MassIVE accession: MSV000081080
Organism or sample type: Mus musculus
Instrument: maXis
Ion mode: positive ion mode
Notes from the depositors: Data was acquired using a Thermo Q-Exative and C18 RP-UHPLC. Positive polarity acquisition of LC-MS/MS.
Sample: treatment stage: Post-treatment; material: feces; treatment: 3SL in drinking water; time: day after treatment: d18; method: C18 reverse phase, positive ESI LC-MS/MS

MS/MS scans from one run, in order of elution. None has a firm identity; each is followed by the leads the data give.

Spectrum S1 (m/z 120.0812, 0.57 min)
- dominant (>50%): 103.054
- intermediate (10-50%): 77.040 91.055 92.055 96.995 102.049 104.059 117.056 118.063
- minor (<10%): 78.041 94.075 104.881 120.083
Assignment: The ion is C8H10N+. This scan alone may not settle the call.

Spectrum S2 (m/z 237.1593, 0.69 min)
- dominant (>50%): 107.049 [C7H7O+ hydroxybenzyl]
- intermediate (10-50%): 108.052 220.133 [C13H18NO2+ (loss of NH3)]
- minor (<10%): 120.081 [C8H10N+] 121.065 [C8H9O+] 221.134
Assignment: Likely N-(4-aminobutyl)-3-(4-hydroxyphenyl)propanimidic acid, NCCCCNC(=O)CCc1ccc(O)cc1 (C13H20N2O2, [M+H]+). Estimated probability 0.71.
Ranked candidates for C13H20N2O2 [M+H]+: N-(4-aminobutyl)-3-(4-hydroxyphenyl)propanimidic acid, NCCCCNC(=O)CCc1ccc(O)cc1, p=0.71; not listed, p=0.29

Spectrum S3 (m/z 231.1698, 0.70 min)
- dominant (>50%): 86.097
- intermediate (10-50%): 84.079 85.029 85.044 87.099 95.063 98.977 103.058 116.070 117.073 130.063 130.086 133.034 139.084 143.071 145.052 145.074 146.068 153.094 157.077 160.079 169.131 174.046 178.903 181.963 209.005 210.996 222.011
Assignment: Best ion formula, uncertain: C11H23N2O3+. This scan alone may not settle the call. Some main peaks are unassigned, so the spectrum may be mixed.

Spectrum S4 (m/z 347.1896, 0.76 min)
- dominant (>50%): 132.100 182.129 [C9H16N3O+] 186.112 [C9H16NO3+] 285.996
- intermediate (10-50%): 84.046 86.097 [C5H12N+] 102.054 [C4H8NO2+] 105.065 [C3H9N2O2+] 110.069 126.055 [C6H8NO2+] 129.069 [C10H9+] 136.076 [C8H10NO+] 143.121 150.089 153.064 155.117 [C8H15N2O+] 165.075 [C6H13O5+] 168.103 171.074 180.096 184.093 [C4H14N3O5+] 184.112 [C13H14N+] 185.162 189.087 [C7H13N2O4+] 203.058 204.082 254.124 288.129
Assignment: Best ion formula, uncertain: C14H27N4O6+. This spectrum alone may not be enough to confirm it. Estimated probability 0.53.

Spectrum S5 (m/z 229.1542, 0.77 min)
- dominant (>50%): 116.070 [C5H10NO2+]
- intermediate (10-50%): 86.097 [C5H12N+] 110.068 117.073 129.103 [C6H13N2O+] 130.063 141.101 [C7H13N2O+ (loss of C4H8O2)] 145.050 158.088 174.987 180.018 186.964
- minor (<10%): 69.932 84.064 84.081 [C5H10N+] 84.962 91.061 107.049 [C7H7O+] 112.026 114.085 115.053 [C9H7+] 143.072 146.061 153.008 164.037 181.037 183.880 184.125
Assignment: Ion C11H21N2O3+, likely [M+H]+ of C11H20N2O3; structure open. Estimated probability 0.81.

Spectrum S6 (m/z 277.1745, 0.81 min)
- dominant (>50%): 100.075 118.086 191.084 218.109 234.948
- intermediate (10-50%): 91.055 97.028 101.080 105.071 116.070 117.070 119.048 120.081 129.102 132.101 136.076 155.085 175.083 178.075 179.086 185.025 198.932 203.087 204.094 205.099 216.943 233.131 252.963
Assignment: Small ions: 120.081 C8H10N+, 118.086 C5H12NO2+, 117.070 C9H9+, 116.070 C5H10NO2+, 91.055 C7H7+. Often a marker: 120.081 (phenylalanine immonium), 91.055 (benzyl or tropylium); isomers are possible. Formula: undetermined. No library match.

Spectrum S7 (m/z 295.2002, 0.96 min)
- dominant (>50%): 164.093 206.117 [C12H16NO2+ (loss of C4H11NO)]
- intermediate (10-50%): 107.049 [C7H7O+] 120.080 [C8H10N+] 207.119
- minor (<10%): 84.082 103.052 110.068 121.070 128.066 129.102 [C6H13N2O+] 133.038 136.078 139.084 146.059 [C9H8NO+] 149.062 162.053 [C9H8NO2+] 162.074 163.126 165.095 166.019 166.086 [C9H12NO2+] 169.181 177.100 197.999 206.161 218.100 231.109
Assignment: Ion C16H27N2O3+, likely [M+H]+ of C16H26N2O3; structure open. This scan alone may not settle the call. Estimated probability 0.73.

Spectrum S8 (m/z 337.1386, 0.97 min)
- dominant (>50%): 120.080 [C8H10N+] 130.066 [C9H8N+] 136.075 [C8H10NO+] 144.080 [C10H10N+] 146.060 [C9H8NO+] 188.068
- intermediate (10-50%): 91.054 [C7H7+] 110.071 116.070 [C5H10NO2+] 118.065 [C8H8N+] 123.049 129.104 132.080 [C9H10N+] 142.051 151.064 156.077 166.087 [C9H12NO2+] 168.082 169.075 [C11H9N2+] 170.102 172.086 175.117 189.071 202.086 [C12H12NO2+] 233.094 257.088 273.116 313.200
Assignment: The ion is C16H21N2O6+. This scan alone may not settle the call. Estimated probability 0.91.

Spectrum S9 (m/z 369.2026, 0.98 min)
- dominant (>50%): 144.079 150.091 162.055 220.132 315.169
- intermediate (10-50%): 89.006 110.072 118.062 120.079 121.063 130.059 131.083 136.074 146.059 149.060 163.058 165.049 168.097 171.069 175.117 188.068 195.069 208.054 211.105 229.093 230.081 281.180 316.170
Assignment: Neutral losses: 3 H2O to 315.169. Formula: undetermined. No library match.

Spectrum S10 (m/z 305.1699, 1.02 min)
- dominant (>50%): 100.076 [C5H10NO+]
- intermediate (10-50%): 84.081 [C5H10N+] 98.971 110.024 [C5H4NO2+] 110.073 113.070 [C5H9N2O+] 116.067 132.102 [C6H14NO2+] 137.107 [C8H13N2+] 145.097 [C6H13N2O2+] 146.080 [C6H12NO3+] 149.066 159.079 [C11H11O+] 159.114 165.057 167.063 187.146 190.053 263.906 264.202
- minor (<10%): 86.099 154.991 162.051 163.055 173.129 [C8H17N2O2+] 245.891 286.078 303.107
Assignment: Ion C13H25N2O6+, likely [M+H]+ of C13H24N2O6; structure open. This scan alone may not settle the call. Estimated probability 0.71.

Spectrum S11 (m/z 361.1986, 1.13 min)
- dominant (>50%): 200.129 [C10H18NO3+]
- intermediate (10-50%): 81.039 86.095 [C5H12N+] 93.080 102.054 [C4H8NO2+] 113.041 116.071 [C5H10NO2+] 128.108 130.050 [C5H8NO3+] 140.072 164.108 168.081 [C12H10N+] 170.085 179.079 182.116 [C10H16NO2+] 186.112 [C9H16NO3+] 197.126 [C10H17N2O2+] 201.136 203.104 212.090 [C10H14NO4+] 218.137 [C10H20NO4+] 225.117 241.181 [C14H25O3+] 247.126 [C10H19N2O5+] 307.166 [C16H23N2O4+ (loss of 3 H2O)] 309.177 338.079
- minor (<10%): 84.086
Assignment: Best ion formula, uncertain: C16H29N2O7+. This scan alone may not settle the call. Estimated probability 0.67.

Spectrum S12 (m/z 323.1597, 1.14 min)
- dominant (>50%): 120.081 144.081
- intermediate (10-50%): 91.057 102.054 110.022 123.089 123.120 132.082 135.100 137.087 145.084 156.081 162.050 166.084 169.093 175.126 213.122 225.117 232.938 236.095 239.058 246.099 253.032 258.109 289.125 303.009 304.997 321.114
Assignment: Best ion formula, uncertain: C16H23N2O5+. This scan alone may not settle the call.

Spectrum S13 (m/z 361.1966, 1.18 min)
- dominant (>50%): 200.126 [C10H18NO3+]
- intermediate (10-50%): 140.070 [C7H10NO2+] 144.068 166.120 170.080 [C8H12NO3+] 186.110 203.102 [C8H15N2O4+] 218.137 [C10H20NO4+] 307.167 [C16H23N2O4+ (loss of 3 H2O)] 309.175
- minor (<10%): 102.054 [C4H8NO2+] 114.055 [C5H8NO2+] 124.075 [C7H10NO+] 142.084 149.058 [C9H9O2+] 149.094 150.090 [C9H12NO+] 151.040 [C8H7O3+] 156.101 [C8H14NO2+] 168.100 [C9H14NO2+] 182.119 [C10H16NO2+] 184.098 194.079 202.998 213.090 [C14H13O2+] 239.018 269.095 359.203
Assignment: The ion is C16H29N2O7+. This scan alone may not settle the call. Estimated probability 0.91.

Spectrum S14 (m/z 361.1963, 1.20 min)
- dominant (>50%): 200.127 [C10H18NO3+]
- intermediate (10-50%): 86.097 [C5H12N+] 140.070 [C7H10NO2+] 164.109 166.119 182.113 186.112 [C9H16NO3+] 201.130 203.104 [C8H15N2O4+] 218.138 [C10H20NO4+] 307.163 [C16H23N2O4+ (loss of 3 H2O)]
- minor (<10%): 85.990 87.044 [C4H7O2+] 98.096 [C6H12N+] 123.052 130.085 [C6H12NO2+] 136.082 140.106 [C8H14NO+] 150.062 168.067 184.098 197.125 204.102 212.090 [C10H14NO4+] 246.015 315.048 325.174 [C16H25N2O5+ (loss of 2 H2O)] 343.177
Assignment: Best ion formula, uncertain: C16H29N2O7+. This scan alone may not settle the call. Estimated probability 0.89.

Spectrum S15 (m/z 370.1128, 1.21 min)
- dominant (>50%): 162.054 [C9H8NO2+]
- intermediate (10-50%): 121.029 [C7H5O2+] 204.067 208.056
- minor (<10%): 97.030 123.056 129.103 130.049 [C5H8NO3+] 131.037 136.074 [C8H10NO+] 144.043 [C9H6NO+] 149.059 [C9H9O2+] 163.060 186.052 188.072 190.049 [C10H8NO3+] 196.863 197.102 203.001 209.135 220.133 [C13H18NO2+] 229.098 247.933 288.979 313.993 327.004 331.949 354.881
Assignment: Best ion formula, uncertain: C16H20NO9+. Estimated probability 0.52.

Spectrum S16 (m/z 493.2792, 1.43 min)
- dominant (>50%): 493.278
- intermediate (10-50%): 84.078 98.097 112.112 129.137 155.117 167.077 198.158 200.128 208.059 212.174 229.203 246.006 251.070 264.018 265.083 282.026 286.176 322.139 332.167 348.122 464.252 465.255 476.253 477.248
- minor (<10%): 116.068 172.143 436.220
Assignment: Neutral losses: NH3 to 476.253. Small ions: 172.143 C8H18N3O+, 129.137 C7H17N2+, 112.112 C7H14N+, 98.097 C6H12N+. Ranked ion formulas (unconfirmed): C26H38N4NaO4+ (91% of fragment height). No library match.

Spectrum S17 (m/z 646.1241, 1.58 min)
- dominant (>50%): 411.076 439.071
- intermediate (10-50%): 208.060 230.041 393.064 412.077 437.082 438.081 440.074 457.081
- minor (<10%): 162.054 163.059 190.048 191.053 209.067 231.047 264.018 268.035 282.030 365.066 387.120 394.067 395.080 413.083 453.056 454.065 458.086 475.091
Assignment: Ranked ion formulas (unconfirmed): C29H28NO14S+ (100% of fragment height). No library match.

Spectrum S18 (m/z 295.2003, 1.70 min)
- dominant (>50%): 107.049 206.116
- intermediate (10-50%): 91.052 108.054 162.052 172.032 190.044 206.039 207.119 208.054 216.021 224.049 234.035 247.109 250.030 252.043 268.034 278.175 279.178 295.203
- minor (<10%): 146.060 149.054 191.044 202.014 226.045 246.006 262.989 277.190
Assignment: Best ion formula, uncertain: C16H27N2O3+. Some main peaks are unassigned, so the spectrum may be mixed.

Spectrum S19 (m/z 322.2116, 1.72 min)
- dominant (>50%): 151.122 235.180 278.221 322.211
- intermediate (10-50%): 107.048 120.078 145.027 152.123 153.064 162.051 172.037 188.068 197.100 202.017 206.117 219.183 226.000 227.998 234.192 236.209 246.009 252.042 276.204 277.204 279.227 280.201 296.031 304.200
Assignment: Best ion formula, uncertain: C17H28N3O3+. This scan alone may not settle the call.
